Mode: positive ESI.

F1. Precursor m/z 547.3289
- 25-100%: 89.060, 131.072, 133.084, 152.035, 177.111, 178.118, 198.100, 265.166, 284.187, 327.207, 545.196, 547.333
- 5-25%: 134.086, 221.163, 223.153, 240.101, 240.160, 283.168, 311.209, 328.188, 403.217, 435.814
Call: Tentative composition C24H51O13+. This scan alone may not settle the call. Much of the strong signal is not assigned to this ion. Observed at 174 s.

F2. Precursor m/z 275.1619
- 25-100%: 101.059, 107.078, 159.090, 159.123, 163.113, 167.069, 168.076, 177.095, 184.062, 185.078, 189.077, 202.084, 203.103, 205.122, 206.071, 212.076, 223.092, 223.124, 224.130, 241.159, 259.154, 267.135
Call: Tentative composition C12H23N2O5+. The call may need more than this one scan. Observed at 150 s.

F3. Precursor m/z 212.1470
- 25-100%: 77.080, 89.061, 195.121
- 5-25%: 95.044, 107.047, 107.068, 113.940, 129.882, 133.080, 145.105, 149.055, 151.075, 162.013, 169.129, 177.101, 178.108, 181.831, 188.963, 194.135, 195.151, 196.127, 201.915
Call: Neutral losses: NH3 to 195.121, H2O to 194.135. Observed at 60 s.

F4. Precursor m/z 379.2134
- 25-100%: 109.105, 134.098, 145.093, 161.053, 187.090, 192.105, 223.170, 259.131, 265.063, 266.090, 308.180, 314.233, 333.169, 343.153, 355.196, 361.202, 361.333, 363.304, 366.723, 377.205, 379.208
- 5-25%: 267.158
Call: Tentative composition C21H31O6+. The call may need more than this one scan. Much of the strong signal is not assigned to this ion. Observed at 273 s.

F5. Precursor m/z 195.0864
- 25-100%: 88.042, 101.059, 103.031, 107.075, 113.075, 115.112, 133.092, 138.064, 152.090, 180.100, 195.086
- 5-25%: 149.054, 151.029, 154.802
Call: Tentative composition C7H15O6+. This scan alone may not settle the call. Much of the strong signal is not assigned to this ion. Observed at 137 s.

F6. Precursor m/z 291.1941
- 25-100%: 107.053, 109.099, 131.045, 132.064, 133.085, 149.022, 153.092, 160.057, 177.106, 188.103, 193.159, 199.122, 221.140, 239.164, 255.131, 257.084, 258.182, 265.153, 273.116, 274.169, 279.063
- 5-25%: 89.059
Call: Neutral losses: NH3 to 274.169. By mass alone: 89.059 C4H9O2+. Often a marker: 89.059 (polyethylene glycol unit); isomers are possible. Observed at 178 s.

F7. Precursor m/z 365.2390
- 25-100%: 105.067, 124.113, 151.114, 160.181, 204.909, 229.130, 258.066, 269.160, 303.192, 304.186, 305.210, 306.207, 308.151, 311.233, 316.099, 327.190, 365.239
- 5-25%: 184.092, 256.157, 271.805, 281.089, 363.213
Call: By mass alone: 160.181 C8H22N3+, 124.113 C8H14N+. Observed at 235 s.

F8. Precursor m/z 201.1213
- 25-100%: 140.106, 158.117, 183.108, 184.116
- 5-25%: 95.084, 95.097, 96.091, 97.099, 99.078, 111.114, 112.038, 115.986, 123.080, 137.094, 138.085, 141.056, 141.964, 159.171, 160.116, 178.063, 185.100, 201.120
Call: No confident match or formula. Observed at 135 s.

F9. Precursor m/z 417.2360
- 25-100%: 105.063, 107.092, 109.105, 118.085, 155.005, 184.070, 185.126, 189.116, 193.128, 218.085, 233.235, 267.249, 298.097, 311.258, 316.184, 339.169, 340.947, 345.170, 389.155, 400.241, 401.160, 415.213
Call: By mass alone: 118.085 C5H12NO2+. Observed at 282 s.

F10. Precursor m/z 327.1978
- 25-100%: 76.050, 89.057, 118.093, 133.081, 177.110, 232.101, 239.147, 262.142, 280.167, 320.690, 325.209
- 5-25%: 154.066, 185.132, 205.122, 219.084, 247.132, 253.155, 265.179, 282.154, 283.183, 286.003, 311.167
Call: Tentative composition C21H27O3+. The call may need more than this one scan. Much of the strong signal is not assigned to this ion. Observed at 133 s.

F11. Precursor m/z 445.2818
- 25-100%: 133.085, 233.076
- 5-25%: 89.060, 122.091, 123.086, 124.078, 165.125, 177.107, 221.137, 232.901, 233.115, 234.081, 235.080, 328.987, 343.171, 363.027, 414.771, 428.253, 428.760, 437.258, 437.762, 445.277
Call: By mass alone: 89.060 C4H9O2+. Often a marker: 89.060 (polyethylene glycol unit); isomers are possible. Observed at 203 s.

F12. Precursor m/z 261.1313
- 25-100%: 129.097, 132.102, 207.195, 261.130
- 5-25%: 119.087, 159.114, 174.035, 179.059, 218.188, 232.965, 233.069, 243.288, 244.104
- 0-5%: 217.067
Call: Composition C10H22NaO6+; not identified further. Another ion of the same compound would help confirm this. Much of the strong signal is not assigned to this ion. Observed at 89 s.

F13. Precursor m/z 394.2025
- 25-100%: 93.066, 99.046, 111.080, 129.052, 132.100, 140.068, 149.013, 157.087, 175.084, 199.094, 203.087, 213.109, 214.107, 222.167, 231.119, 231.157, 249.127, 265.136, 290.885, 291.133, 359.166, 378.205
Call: Neutral losses: H2O + NH3 to 359.166. Observed at 209 s.

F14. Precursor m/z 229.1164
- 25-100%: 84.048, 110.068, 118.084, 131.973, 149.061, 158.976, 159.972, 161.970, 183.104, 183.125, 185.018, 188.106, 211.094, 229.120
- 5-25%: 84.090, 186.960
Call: Composition C10H17N2O4+; not identified further. This scan alone may not settle the call. Much of the strong signal is not assigned to this ion. Observed at 68 s.

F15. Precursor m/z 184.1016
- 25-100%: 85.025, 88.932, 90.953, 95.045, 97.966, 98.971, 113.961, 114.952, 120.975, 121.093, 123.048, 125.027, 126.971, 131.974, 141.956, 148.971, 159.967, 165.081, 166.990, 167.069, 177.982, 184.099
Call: Neutral losses: C3H9N to 125.027. Observed at 81 s.

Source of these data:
Organism or sample type: Homo sapiens
Acquired on: maXis
Method: C18 positive ESI, maXis Q-TOF
Treatment: personal products before study
Material: skin swab, Arm
Clinical group: healthy
Time: week 0.5
Project: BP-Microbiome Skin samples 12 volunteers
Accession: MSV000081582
